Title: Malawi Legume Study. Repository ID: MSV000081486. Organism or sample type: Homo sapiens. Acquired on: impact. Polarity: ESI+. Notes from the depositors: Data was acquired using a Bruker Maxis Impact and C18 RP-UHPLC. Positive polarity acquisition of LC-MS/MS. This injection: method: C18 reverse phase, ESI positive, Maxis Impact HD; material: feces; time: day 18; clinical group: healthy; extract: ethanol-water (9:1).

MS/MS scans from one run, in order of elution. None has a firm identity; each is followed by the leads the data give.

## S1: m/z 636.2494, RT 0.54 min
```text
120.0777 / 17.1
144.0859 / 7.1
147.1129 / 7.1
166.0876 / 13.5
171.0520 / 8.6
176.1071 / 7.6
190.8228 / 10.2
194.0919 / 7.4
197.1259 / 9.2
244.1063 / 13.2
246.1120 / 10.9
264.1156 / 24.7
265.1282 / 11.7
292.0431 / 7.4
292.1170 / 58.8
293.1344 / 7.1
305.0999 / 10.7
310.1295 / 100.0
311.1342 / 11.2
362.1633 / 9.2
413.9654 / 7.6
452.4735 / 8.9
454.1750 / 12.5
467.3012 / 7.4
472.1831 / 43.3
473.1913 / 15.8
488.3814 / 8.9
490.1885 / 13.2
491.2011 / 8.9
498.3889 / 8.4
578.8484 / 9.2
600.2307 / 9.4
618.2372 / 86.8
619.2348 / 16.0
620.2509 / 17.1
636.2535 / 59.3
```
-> Likely formula C27H41NO16 ([M+H]+, ion C27H42NO16+). Class: Organooxygen compounds. A better scan would help confirm this. Estimated probability 0.87.
Peak formulas, by exact mass: m/z 636.2535 precursor | m/z 618.2372 C27H40NO15+ | m/z 600.2307 C27H38NO14+ | m/z 472.1831 C21H30NO11+ | m/z 454.1750 C14H32NO15+ | m/z 362.1633 C12H28NO11+ | m/z 310.1295 C15H20NO6+ | m/z 305.0999 C16H17O6+ | m/z 293.1344 C23H17+ | m/z 292.1170 C15H18NO5+ | m/z 265.1282 C11H21O7+ | m/z 246.1120 C14H16NO3+ | m/z 176.1071 C11H14NO+ | m/z 166.0876 C9H12NO2+

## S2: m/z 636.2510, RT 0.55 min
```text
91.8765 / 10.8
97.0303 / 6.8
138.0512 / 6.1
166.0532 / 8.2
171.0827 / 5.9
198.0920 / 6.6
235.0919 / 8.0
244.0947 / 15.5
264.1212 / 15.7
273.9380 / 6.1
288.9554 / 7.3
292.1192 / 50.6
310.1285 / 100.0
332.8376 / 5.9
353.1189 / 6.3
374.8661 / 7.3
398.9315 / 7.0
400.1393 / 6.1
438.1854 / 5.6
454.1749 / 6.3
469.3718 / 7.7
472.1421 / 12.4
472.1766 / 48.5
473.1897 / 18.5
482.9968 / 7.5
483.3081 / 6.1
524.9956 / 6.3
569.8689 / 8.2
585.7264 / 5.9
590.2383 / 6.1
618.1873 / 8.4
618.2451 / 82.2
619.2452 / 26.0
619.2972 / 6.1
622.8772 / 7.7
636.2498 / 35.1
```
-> Likely formula C27H41NO16 ([M+H]+, ion C27H42NO16+). Class: Organooxygen compounds. A better scan would help confirm this. Estimated probability 0.89.
Peak formulas, by exact mass: m/z 636.2498 precursor | m/z 454.1749 C14H32NO15+ | m/z 438.1854 C14H32NO14+ | m/z 310.1285 C15H20NO6+ | m/z 292.1192 C15H18NO5+ | m/z 198.0920 C13H12NO+

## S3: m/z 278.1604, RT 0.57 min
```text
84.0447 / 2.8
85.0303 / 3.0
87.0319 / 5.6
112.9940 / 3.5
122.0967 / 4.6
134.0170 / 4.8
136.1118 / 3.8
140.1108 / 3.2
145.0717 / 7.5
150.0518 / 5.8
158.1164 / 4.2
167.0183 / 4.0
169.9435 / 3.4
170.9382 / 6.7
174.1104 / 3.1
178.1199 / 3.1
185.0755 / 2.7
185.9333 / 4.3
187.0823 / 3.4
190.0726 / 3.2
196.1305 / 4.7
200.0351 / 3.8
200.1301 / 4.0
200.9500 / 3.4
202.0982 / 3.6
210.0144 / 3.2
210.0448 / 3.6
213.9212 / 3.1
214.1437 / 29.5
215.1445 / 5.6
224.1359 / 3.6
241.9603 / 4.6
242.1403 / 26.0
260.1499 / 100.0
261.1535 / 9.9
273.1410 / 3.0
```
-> Likely formula C12H23NO6 ([M+H]+, ion C12H24NO6+). A better scan would help confirm this. Estimated probability 0.92.
Peak formulas, by exact mass: m/z 260.1499 C12H22NO5+ | m/z 242.1403 C12H20NO4+ | m/z 214.1437 C11H20NO3+ | m/z 158.1164 C8H16NO2+ | m/z 122.0967 C8H12N+

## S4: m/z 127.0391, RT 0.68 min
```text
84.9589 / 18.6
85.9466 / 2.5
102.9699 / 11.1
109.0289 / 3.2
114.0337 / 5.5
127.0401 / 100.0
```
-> Ion formula probably C6H7O3+.

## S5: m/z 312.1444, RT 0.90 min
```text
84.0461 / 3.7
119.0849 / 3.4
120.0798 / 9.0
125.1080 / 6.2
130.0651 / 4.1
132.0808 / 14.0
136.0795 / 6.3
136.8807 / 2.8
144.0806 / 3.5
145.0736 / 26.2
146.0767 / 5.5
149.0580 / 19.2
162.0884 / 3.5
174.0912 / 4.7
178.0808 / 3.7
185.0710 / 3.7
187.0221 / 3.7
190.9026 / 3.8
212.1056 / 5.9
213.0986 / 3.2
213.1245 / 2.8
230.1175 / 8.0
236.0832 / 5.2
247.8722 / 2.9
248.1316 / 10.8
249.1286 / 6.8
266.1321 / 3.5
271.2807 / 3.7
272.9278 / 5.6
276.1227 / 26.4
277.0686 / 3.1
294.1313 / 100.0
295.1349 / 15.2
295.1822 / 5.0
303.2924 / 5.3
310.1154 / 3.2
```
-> Ion formula probably C15H22NO6+. A better scan would help confirm this.

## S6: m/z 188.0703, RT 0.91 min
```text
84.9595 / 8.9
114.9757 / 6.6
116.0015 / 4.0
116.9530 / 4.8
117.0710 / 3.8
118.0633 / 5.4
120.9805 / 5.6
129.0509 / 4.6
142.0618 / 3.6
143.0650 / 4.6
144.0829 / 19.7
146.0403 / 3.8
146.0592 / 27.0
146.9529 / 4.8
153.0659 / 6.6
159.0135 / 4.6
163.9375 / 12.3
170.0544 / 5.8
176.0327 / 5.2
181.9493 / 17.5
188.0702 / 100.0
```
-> Composition C11H10NO2+; not identified further.

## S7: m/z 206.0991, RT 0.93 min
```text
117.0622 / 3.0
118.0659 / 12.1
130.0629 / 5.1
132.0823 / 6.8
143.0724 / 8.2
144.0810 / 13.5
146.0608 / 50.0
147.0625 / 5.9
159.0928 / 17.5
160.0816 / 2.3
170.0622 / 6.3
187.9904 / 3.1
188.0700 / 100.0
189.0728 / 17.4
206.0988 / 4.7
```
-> Small ions: 144.0810 C10H10N+, 118.0659 C8H8N+.

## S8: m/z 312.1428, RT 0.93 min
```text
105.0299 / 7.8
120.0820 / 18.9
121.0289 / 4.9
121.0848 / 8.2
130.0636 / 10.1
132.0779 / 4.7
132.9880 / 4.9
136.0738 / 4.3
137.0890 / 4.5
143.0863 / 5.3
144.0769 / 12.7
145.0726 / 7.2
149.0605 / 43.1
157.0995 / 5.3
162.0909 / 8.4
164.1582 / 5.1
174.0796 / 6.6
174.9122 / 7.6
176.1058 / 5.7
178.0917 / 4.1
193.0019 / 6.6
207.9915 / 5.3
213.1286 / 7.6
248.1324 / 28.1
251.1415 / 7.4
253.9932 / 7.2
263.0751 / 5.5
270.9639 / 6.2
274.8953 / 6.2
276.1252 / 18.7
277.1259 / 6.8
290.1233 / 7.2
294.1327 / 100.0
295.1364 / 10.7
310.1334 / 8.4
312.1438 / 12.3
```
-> Likely formula C15H21NO6 ([M+H]+, ion C15H22NO6+). A better scan would help confirm this. Estimated probability 0.87.
Peak formulas, by exact mass: m/z 312.1438 precursor | m/z 294.1327 C15H20NO5+ | m/z 276.1252 C15H18NO4+ | m/z 176.1058 C11H14NO+ | m/z 162.0909 C10H12NO+ | m/z 149.0605 C9H9O2+ | m/z 143.0863 C11H11+ | m/z 121.0289 C7H5O2+ | m/z 120.0820 C8H10N+
Candidates for C15H21NO6 [M+H]+, with the chance of each: CC1OC(O)(CNC(Cc2ccccc2)C(=O)O)C(O)C1O (in silico) (0.11) | other (0.89)

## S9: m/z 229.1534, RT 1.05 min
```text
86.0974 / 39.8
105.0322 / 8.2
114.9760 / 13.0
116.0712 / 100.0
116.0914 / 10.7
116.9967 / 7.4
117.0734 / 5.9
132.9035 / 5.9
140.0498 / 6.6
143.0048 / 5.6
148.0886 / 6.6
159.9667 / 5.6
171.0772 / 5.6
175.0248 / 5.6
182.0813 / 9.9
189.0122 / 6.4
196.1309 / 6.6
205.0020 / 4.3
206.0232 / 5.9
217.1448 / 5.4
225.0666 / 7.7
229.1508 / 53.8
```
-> Ranked ion formulas (unconfirmed): C11H21N2O3+ 0.09. Small ions: 116.0712 C5H10NO2+, 86.0974 C5H12N+.

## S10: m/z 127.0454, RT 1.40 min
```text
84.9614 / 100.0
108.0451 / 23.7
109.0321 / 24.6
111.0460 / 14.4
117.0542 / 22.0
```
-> No annotation.

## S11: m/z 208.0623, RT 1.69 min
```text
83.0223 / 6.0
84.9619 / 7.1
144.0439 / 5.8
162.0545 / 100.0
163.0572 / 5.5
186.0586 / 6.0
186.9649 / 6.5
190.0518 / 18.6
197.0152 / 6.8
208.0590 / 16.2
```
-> Ion formula probably C10H10NO4+. A better scan would help confirm this. Estimated probability 0.58.
Peak formulas, by exact mass: m/z 208.0590 precursor | m/z 162.0545 C9H8NO2+ | m/z 144.0439 C9H6NO+

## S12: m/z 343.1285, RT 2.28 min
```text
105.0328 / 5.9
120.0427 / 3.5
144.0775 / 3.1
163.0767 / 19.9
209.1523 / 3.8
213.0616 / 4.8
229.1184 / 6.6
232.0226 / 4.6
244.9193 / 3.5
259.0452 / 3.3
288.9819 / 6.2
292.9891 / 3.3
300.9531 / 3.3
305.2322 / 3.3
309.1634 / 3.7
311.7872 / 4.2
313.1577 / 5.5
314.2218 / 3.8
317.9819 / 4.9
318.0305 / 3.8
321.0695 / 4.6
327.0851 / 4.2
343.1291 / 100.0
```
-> Ion formula probably C18H19N2O5+. A better scan would help confirm this.

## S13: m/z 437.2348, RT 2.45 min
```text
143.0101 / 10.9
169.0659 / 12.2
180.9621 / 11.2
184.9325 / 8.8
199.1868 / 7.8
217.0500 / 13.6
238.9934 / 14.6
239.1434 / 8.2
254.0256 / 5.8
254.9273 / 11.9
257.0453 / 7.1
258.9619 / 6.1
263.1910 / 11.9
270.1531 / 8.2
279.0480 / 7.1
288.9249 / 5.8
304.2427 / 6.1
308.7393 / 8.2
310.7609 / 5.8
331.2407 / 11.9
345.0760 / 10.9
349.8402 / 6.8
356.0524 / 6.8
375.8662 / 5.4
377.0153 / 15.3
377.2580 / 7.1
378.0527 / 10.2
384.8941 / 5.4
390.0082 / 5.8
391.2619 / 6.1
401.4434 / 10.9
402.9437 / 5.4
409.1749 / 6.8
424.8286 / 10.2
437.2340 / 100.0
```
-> Ion formula probably C18H38NaO10+. This ion alone may not settle the call.

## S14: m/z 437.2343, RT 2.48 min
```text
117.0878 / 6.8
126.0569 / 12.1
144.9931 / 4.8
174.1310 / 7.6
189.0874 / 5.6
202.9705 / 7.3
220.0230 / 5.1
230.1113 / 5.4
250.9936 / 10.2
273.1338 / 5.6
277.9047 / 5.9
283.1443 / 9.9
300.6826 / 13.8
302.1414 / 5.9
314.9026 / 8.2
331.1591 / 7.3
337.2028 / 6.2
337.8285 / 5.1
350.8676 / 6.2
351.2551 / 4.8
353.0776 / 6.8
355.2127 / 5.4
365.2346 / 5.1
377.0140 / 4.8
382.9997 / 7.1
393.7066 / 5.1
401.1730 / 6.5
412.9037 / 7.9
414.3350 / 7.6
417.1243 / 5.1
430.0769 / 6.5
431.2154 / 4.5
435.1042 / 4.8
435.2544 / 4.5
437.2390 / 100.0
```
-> Ion formula probably C18H38NaO10+. This ion alone may not settle the call.

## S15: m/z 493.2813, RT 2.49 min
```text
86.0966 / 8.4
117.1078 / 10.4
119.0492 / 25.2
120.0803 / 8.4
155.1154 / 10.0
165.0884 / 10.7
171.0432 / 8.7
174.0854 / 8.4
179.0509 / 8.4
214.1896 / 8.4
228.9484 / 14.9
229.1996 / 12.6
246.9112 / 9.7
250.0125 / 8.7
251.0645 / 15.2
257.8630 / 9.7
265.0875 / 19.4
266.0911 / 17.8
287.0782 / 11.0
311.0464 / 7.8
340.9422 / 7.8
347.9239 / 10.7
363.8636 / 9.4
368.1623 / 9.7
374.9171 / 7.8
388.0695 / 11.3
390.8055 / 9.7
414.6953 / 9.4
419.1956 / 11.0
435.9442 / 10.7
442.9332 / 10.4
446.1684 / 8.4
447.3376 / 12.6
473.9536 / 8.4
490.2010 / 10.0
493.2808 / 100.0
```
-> Composition C28H37N4O4+; not identified further. A better scan would help confirm this.

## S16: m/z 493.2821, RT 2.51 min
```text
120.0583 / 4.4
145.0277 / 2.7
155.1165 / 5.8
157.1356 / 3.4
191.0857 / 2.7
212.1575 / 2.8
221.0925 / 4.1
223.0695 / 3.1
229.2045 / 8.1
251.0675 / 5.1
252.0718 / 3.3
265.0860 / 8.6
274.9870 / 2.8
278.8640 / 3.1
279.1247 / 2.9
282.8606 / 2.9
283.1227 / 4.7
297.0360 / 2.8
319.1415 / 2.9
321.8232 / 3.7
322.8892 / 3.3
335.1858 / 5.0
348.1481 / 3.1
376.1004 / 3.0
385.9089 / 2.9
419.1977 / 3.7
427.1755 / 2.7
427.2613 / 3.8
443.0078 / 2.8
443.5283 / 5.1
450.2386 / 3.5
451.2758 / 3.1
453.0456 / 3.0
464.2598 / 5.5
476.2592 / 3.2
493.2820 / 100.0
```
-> Ion formula probably C28H37N4O4+. A better scan would help confirm this.
